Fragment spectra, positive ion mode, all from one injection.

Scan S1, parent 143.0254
79.018 10 C5H3O+
79.054 45 C6H7+
83.049 3 C5H7O+
88.023 4
97.065 3
98.060 3
99.044 5
111.044 2
120.023 3
143.025 100 precursor
Best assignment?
Tentative composition C7H8ClO+. Retention 0.8 min.

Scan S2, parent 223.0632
77.006 7 C2H5OS+
87.044 68 C4H7O2+
105.000 63 C3H5O2S+
119.016 100 C4H7O2S+
120.081 7
137.027 13 C4H9O3S+
161.132 3
166.086 4
191.037 7 C7H11O4S+
223.060 3
What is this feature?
Tentatively methyl 3-(3-methoxy-3-oxopropyl)sulfinylpropanoate, COC(=O)CCS(=O)CCC(=O)OC (C8H14O5S, [M+H]+). Likely class: Carboxylic acids and derivatives. Retention 1.1 min.
Chance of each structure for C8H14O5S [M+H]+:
methyl 3-(3-methoxy-3-oxopropyl)sulfinylpropanoate, COC(=O)CCS(=O)CCC(=O)OC (52%)
other (48%)

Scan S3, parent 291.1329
132.081 60 C9H10N+
144.081 12 C10H10N+
146.045 8 C5H8NO4+
146.060 53 C9H8NO+
160.060 24 C6H10NO4+
188.070 100 C11H10NO2+
220.979 6
238.989 20
245.128 13 C14H17N2O2+
291.133 17 precursor
What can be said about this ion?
Ion C15H19N2O4+, likely [M+H]+ of C15H18N2O4; structure open. Retention 1.8 min.
Chance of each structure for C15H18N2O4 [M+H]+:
CC(CC(=O)O)NC(Cc1c[nH]c2ccccc12)C(=O)O (18%)
COC(=O)C(C)NC(Cc1c[nH]c2ccccc12)C(=O)O (in silico) (9%)
other (73%)

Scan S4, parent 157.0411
78.994 11 C2H4ClO+
79.054 26 C6H7+
125.015 7 C7H6Cl+
143.025 35 C7H8ClO+
157.041 100 precursor
Best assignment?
Ion C8H10ClO+, likely [M+H]+ of C8H9ClO; structure open. Retention 2.0 min.
Chance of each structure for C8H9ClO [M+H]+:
4-chloro-1-methoxy-2-methylbenzene, COc1ccc(Cl)cc1C (15%)
4-chloro-2,6-dimethylphenol, Cc1cc(Cl)cc(C)c1O (4%)
other (81%)

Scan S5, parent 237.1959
166.122 1
192.174 10 C13H22N+
220.080 3
220.169 100 C14H22NO+
237.196 34 precursor
Best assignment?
Ion C14H25N2O+, likely [M+H]+ of C14H24N2O; structure open. Retention 2.1 min.
Chance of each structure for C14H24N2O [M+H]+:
2-hexyl-2,3,5,6,7,8-hexahydro-1H-quinazolin-4-one, CCCCCCC1NC(=O)C2=C(CCCC2)N1 (28%)
7-amino-14-azadispiro[5.1.58.26]pentadecan-15-one, NC1C2(CCCCC2)NC(=O)C12CCCCC2 (4%)
other (68%)

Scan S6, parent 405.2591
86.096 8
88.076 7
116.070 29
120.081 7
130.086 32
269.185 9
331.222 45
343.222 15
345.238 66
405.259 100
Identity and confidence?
Candidate ion formulas, none certain: C19H37N2O7+, score 0.39. Mass differences fit C2H4O2 to 345.238. Small ions: 130.086 C6H12NO2+, 120.081 C8H10N+, 116.070 C5H10NO2+, 88.076 C4H10NO+, 86.096 C5H12N+. Retention 2.2 min.

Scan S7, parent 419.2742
86.096 3
88.076 3
116.070 3
118.050 3
123.117 3
130.086 57 C6H12NO2+
228.159 3
271.201 5 C14H27N2O3+
345.238 100 C17H33N2O5+
419.275 92 precursor
Identity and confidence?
Tentative composition C20H39N2O7+. Retention 2.4 min.

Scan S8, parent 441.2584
116.070 47 C5H10NO2+
130.086 58 C6H12NO2+
161.132 10 C12H17+
265.190 6 C15H25N2O2+
305.185 19 C17H25N2O3+
319.201 10 C18H27N2O3+
367.222 38 C19H31N2O5+
379.222 56 C20H31N2O5+
381.238 62 C20H33N2O5+
441.259 100 precursor
Which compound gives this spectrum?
Tentative composition C22H37N2O7+. Retention 2.4 min.

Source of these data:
Sample origin: Homo sapiens
Mass spectrometer: Q Exactive
Sample: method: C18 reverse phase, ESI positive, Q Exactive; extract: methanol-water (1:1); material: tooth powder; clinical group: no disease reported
Dataset: phase2 1000 teeth
